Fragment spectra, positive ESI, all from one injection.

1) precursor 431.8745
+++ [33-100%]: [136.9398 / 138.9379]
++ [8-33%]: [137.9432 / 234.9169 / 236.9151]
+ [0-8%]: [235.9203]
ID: Likely inorganic or metal-containing ion. Estimated probability 0.80. RT 595 s. Energy setting: 35.

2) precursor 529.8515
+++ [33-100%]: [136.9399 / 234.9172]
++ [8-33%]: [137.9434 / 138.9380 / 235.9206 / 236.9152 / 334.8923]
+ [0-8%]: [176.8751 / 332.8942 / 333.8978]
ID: Likely inorganic or metal-containing ion. Estimated probability 0.80. RT 596 s. Energy setting: 35.

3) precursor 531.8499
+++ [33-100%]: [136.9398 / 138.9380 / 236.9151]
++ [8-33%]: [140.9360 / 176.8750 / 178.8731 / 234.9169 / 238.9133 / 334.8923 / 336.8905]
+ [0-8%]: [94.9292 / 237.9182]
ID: Likely inorganic or metal-containing ion. Estimated probability 0.80. RT 596 s. Energy setting: 35.

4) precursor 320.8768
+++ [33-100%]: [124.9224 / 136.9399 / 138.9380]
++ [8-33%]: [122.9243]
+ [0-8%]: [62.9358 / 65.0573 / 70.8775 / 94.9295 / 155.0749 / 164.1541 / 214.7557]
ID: Likely inorganic or metal-containing ion. Estimated probability 0.80. RT 596 s. Energy setting: 35.

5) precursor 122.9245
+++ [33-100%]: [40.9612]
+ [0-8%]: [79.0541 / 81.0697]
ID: Likely inorganic or metal-containing ion. Estimated probability 0.80. RT 596 s. Energy setting: 35.

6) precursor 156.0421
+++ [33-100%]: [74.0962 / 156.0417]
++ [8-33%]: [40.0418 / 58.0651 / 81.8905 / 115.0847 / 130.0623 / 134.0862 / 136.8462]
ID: Composition C5H11KNO2+; not identified further. This ion alone may not settle the call. RT 597 s. Energy setting: 35.

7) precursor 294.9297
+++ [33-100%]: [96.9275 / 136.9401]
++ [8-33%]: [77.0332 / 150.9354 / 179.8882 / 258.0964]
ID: Likely inorganic or metal-containing ion. Estimated probability 0.65. RT 597 s. Energy setting: 35.

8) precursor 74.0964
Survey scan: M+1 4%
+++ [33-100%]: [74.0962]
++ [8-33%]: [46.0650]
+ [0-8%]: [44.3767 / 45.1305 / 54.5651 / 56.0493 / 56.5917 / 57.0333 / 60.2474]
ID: Composition C4H12N+; not identified further. Likely class: Organonitrogen compounds. May be an in-source fragment. Estimated probability 1.00. RT 597 s. Energy setting: 35.
Fragment ions: m/z 46.0650 C2H8N+ (C2H4 lost); m/z 74.0962 precursor

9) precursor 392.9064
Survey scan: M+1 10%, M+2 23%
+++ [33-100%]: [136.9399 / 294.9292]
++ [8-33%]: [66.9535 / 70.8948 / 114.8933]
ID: Likely inorganic or metal-containing ion. A better scan would help confirm this. Estimated probability 0.78. RT 598 s. Energy setting: 35.

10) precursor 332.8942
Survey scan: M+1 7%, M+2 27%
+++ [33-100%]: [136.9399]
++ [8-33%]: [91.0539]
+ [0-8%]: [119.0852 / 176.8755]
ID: Likely inorganic or metal-containing ion. A better scan would help confirm this. Estimated probability 0.78. RT 599 s. Energy setting: 35.

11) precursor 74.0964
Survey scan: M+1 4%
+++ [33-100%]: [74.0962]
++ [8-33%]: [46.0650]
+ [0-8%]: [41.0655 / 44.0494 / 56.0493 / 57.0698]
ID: Composition C4H12N+; not identified further. Likely class: Organonitrogen compounds. May be an in-source fragment. Estimated probability 1.00. RT 602 s. Energy setting: 35.
Fragment ions: m/z 44.0494 C2H6N+ (C2H6 lost); m/z 46.0650 C2H8N+ (C2H4 lost); m/z 57.0698 C4H9+ (NH3 lost); m/z 74.0962 precursor

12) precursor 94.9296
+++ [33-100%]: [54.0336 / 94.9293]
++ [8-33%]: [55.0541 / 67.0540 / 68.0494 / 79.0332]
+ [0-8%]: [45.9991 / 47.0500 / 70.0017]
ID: No confident formula. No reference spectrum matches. RT 602 s. Energy setting: 35.

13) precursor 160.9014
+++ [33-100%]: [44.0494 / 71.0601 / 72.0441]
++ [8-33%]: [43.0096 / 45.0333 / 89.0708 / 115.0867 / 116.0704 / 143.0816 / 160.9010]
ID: No confident formula. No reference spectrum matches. RT 606 s. Energy setting: 35.

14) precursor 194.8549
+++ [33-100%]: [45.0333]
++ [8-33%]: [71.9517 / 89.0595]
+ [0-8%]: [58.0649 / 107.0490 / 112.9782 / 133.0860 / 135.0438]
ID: No confident formula. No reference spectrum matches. The spectrum may be mixed. RT 607 s. Energy setting: 35.

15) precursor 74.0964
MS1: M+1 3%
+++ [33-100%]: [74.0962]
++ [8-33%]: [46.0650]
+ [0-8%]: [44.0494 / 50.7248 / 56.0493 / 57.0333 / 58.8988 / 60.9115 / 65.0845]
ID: Composition C4H12N+; not identified further. May be an in-source fragment. Estimated probability 1.00. RT 607 s. Energy setting: 35.
Fragment ions: m/z 44.0494 C2H6N+ (C2H6 lost); m/z 46.0650 C2H8N+ (C2H4 lost); m/z 74.0962 precursor

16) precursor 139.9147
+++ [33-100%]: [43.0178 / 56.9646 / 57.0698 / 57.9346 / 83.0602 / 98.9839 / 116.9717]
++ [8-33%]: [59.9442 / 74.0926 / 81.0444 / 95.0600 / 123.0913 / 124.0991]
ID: No confident formula. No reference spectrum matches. The spectrum may be mixed. RT 608 s. Energy setting: 35.

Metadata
Organism: Homo sapiens
Instrument: Thermo Orbitrap Fusion Lumos Tribrid
Health: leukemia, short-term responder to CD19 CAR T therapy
Method: HILIC positive mode
Material: CAR-T cells
Treatment: rapamycin (mTOR inhibitor)
Sample: outcome: Short term responders
Study: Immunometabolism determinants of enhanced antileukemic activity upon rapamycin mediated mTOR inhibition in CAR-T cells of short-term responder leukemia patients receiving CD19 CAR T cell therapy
